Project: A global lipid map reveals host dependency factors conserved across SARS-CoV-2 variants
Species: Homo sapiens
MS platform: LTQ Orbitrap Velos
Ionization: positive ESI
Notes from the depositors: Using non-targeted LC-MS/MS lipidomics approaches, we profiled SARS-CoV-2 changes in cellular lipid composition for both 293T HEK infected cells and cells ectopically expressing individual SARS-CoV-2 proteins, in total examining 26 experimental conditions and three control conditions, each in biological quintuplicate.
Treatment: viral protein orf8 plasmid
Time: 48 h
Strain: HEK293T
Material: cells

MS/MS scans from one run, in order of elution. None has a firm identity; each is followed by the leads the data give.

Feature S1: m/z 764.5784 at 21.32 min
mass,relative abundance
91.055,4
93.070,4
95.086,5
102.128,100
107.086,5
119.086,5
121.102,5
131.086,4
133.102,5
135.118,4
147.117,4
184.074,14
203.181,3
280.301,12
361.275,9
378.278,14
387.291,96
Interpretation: Low-mass fragments fit 119.086 C9H11+, 102.128 C6H16N+, 95.086 C7H11+.

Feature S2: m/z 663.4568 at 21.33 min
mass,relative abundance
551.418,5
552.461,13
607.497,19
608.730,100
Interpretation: The ion is C42H64O4P+. This scan alone may not settle the call. Much of the strong signal is not assigned to this ion.

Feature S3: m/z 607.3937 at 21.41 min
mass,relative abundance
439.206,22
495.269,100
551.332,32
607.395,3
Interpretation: Likely formula C38H55O4P ([M+H]+, ion C38H56O4P+). Class: Organic phosphoric acids and derivatives.
Peak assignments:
m/z 439.206 C26H32O4P+ (loss of C12H24)
m/z 495.269 C30H40O4P+ (loss of C8H16)
m/z 551.332 C34H48O4P+ (loss of C4H8)
m/z 607.395 C38H56O4P+ precursor
Chance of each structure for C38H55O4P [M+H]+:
CC(C)(C)c1ccc(OP(=O)(Oc2ccc(C(C)(C)C)cc2C(C)(C)C)Oc2ccc(C(C)(C)C)cc2C(C)(C)C)cc1 (in silico) (16%)
(2-tert-butylphenyl) bis(2,4-ditert-butylphenyl) phosphate, CC(C)(C)c1ccc(OP(=O)(Oc2ccccc2C(C)(C)C)Oc2ccc(C(C)(C)C)cc2C(C)(C)C)c(C(C)(C)C)c1 (4%)
something else (80%)

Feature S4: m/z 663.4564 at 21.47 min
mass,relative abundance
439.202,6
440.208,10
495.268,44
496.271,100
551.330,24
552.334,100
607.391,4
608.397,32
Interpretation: Likely Tris(2,4-di-tert-butylphenyl)phosphate, CC(C)(C)c1ccc(OP(=O)(Oc2ccc(C(C)(C)C)cc2C(C)(C)C)Oc2ccc(C(C)(C)C)cc2C(C)(C)C)c(C(C)(C)C)c1 (C42H63O4P, [M+H]+).

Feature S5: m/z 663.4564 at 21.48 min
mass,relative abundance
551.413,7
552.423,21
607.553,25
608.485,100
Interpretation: The ion is C42H64O4P+. This scan alone may not settle the call.

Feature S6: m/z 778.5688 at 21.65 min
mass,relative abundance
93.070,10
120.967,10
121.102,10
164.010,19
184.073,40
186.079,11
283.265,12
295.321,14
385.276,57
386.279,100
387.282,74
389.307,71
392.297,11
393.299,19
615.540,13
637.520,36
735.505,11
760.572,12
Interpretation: Best ion formula, uncertain: C45H79NO7P+. The selected precursor is its M+2 isotope peak.

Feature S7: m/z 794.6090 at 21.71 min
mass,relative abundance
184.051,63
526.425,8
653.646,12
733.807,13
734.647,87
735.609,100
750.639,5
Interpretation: Best ion formula, uncertain: C46H85NO7P+. Class: Glycerophospholipids. This scan alone may not settle the call.
Peak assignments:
m/z 526.425 C27H61NO6P+
m/z 735.609 C45H84O5P+ (loss of CHNO2)

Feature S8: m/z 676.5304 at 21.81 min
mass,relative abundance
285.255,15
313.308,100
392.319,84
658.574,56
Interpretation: The ion is C37H75NO7P+. This scan alone may not settle the call. Much of the strong signal is not assigned to this ion.

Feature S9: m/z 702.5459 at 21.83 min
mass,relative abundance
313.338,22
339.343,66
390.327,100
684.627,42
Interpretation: The ion is C39H77NO7P+. This scan alone may not settle the call. Much of the strong signal is not assigned to this ion.

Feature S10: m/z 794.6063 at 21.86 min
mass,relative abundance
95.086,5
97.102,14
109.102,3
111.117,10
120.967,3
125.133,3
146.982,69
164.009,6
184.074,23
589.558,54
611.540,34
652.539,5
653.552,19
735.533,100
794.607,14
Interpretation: A weak lead: PC O-36:2, C44H86NO7P, [M+Na]+.
Peak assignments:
m/z 95.086 C7H11+
m/z 97.102 C7H13+
m/z 111.117 C8H15+
m/z 146.982 C2H5NaO4P+
m/z 164.009 C2H8NNaO4P+
m/z 589.558 C39H73O3+
m/z 611.540 C39H72NaO3+ (loss of C5H14NO4P)
m/z 735.533 C41H77NaO7P+ (loss of C3H9N)
m/z 794.607 C44H86NNaO7P+ precursor

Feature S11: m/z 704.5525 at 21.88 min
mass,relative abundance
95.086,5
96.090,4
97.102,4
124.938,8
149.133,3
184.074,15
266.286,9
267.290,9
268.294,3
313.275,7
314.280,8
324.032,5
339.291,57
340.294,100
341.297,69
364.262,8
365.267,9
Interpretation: Best ion formula, uncertain: C39H77NO7P+. The selected precursor is its M+2 isotope peak.

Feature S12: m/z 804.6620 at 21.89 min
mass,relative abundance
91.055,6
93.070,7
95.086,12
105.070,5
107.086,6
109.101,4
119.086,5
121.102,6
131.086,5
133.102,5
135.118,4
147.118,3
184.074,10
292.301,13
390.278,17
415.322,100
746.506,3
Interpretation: Low-mass fragments fit 121.102 C9H13+, 119.086 C9H11+, 107.086 C8H11+, 95.086 C7H11+, 93.070 C7H9+, 91.055 C7H7+.

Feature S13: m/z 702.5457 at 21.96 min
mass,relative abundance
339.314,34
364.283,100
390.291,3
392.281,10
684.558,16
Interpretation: Best ion formula, uncertain: C39H77NO7P+. This scan alone may not settle the call.

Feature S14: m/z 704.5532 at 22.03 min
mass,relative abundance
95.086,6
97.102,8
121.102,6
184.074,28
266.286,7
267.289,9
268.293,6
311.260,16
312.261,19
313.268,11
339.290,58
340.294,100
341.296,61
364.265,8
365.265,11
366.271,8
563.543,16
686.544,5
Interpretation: Low-mass fragments fit 121.102 C9H13+, 97.102 C7H13+, 95.086 C7H11+.

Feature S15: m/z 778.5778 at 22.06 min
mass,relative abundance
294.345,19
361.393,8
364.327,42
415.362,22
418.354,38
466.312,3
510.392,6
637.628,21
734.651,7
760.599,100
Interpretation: Best ion formula, uncertain: C45H81NO7P+. Much of the strong signal is not assigned to this ion.

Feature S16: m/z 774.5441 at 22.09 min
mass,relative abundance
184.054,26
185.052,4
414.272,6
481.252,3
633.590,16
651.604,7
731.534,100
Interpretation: Best ion formula, uncertain: C43H78NNaO7P+. This scan alone may not settle the call.

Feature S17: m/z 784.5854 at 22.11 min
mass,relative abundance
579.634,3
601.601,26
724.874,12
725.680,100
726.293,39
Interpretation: Best ion formula, uncertain: C42H84NNaO8P+. This scan alone may not settle the call. Much of the strong signal is not assigned to this ion.

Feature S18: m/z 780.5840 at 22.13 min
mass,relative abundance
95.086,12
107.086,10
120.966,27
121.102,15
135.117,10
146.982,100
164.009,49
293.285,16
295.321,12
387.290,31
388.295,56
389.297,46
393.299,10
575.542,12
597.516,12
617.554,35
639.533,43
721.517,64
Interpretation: Low-mass fragments fit 135.117 C10H15+, 121.102 C9H13+, 107.086 C8H11+, 95.086 C7H11+.

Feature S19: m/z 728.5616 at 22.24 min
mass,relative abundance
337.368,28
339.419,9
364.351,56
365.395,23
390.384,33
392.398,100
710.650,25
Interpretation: Best ion formula, uncertain: C41H79NO7P+. This scan alone may not settle the call.

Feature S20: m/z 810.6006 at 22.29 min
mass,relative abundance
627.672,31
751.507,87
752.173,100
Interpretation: Best ion formula, uncertain: C44H86NNaO8P+. This scan alone may not settle the call. Much of the strong signal is not assigned to this ion.

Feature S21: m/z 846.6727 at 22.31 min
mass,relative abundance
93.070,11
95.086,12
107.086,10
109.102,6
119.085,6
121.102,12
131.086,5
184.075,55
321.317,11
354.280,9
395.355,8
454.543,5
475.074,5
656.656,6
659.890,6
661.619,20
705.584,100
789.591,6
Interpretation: Low-mass fragments fit 131.086 C10H11+, 121.102 C9H13+, 109.102 C8H13+, 107.086 C8H11+, 95.086 C7H11+, 93.070 C7H9+.

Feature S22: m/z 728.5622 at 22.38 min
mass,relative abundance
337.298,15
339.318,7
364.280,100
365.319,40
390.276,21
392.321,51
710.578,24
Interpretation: Best ion formula, uncertain: C41H79NO7P+.

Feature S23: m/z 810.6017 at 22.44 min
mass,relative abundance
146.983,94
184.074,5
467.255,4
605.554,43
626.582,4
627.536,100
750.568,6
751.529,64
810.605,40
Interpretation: Probably PC 36:1, C44H86NO8P, as [M+Na]+. This scan alone may not settle the call.
Peak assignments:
m/z 146.983 C2H5NaO4P+
m/z 467.255 C23H41NaO6P+
m/z 605.554 C39H73O4+
m/z 751.529 C41H77NaO8P+ (loss of C3H9N)
m/z 810.605 C44H86NNaO8P+ precursor

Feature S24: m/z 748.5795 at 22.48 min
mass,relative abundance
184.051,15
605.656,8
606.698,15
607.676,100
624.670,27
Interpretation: Best ion formula, uncertain: C41H81NO8P+. The selected precursor is its M+2 isotope peak.

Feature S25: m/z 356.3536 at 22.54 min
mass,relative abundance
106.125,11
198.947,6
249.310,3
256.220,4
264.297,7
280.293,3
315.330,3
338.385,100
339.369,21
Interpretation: Best ion formula, uncertain: C22H46NO2+. Much of the strong signal is not assigned to this ion.
